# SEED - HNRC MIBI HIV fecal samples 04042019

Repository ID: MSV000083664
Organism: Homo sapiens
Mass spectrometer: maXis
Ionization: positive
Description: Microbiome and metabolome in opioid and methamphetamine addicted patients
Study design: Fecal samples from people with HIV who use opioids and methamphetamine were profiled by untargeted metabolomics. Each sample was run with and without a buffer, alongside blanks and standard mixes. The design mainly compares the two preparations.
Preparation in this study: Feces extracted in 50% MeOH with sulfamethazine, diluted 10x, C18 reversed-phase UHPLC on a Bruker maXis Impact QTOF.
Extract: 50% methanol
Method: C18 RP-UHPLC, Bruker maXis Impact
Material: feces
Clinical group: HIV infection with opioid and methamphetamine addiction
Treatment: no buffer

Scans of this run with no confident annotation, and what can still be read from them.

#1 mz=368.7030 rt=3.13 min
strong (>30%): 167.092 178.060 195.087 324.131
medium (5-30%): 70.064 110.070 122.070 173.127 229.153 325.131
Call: By mass alone: 122.070 C6H8N3+, 110.070 C5H8N3+, 70.064 C4H8N+.

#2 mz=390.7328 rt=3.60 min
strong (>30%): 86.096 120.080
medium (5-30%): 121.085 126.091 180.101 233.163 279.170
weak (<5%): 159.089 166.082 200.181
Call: By mass alone: 126.091 C7H12NO+, 120.080 C8H10N+, 86.096 C5H12N+.

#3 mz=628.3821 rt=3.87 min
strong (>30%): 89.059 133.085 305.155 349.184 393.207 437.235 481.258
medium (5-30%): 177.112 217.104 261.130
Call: By mass alone: 89.059 C4H9O2+.

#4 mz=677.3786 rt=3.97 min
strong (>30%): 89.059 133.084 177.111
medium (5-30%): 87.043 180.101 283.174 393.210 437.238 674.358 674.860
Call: By mass alone: 89.059 C4H9O2+, 87.043 C4H7O2+.

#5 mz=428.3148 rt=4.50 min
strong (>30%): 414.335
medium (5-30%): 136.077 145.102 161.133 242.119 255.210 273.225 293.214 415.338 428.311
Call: Ion formula C27H42NO3+; adduct and structure open. A better scan would help confirm this. Much of the strong signal is not assigned to this ion.

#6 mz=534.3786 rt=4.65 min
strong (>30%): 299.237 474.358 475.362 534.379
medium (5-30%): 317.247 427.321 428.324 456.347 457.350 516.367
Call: Ion C31H52NO6+, likely [M+H]+ of C31H51NO6; structure open.
Fragment ions: 299.237 C21H31O+; 317.247 C21H33O2+; 456.347 C29H46NO3+ loss of C2H6O3; 516.367 C31H50NO5+ loss of H2O; 534.379 precursor

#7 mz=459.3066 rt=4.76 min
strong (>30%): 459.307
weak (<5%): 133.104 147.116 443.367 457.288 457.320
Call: Ion formula C26H44NaO5+; adduct and structure open. This ion alone may not settle the call.

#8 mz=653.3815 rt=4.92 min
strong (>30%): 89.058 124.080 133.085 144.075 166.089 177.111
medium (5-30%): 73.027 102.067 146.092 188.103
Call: By mass alone: 144.075 C5H10N3O2+, 89.058 C4H9O2+, 73.027 C3H5O2+.

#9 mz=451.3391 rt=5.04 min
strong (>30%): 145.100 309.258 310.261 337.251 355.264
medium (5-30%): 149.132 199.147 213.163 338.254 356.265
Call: Tentative composition C27H47O5+. A better scan would help confirm this.
Fragment ions: 145.100 C11H13+; 149.132 C11H17+; 199.147 C15H19+; 213.163 C16H21+; 337.251 C24H33O+

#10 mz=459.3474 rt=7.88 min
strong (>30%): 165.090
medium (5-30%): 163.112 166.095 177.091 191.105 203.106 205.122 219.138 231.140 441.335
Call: Ion C29H47O4+, likely [M+H]+ of C29H46O4; structure open.
Structure candidates for C29H46O4 [M+H]+, most likely first: CC(=CCCC(C)CCCC(C)CCCC1(C)CCc2c(C)c(O)c(C)c(C)c2O1)C(=O)O (in silico) 0.14; Cc1c(C)c2c(c(C=O)c1O)CCC(C)(C(=O)CCC(C)CCCC(C)CCCC(C)C)O2 0.10; none of these 0.76
Fragment ions: 163.112 C11H15O+; 165.090 C10H13O2+; 177.091 C11H13O2+; 191.105 C12H15O2+; 203.106 C13H15O2+; 205.122 C13H17O2+; 219.138 C14H19O2+; 441.335 C29H45O3+ loss of H2O
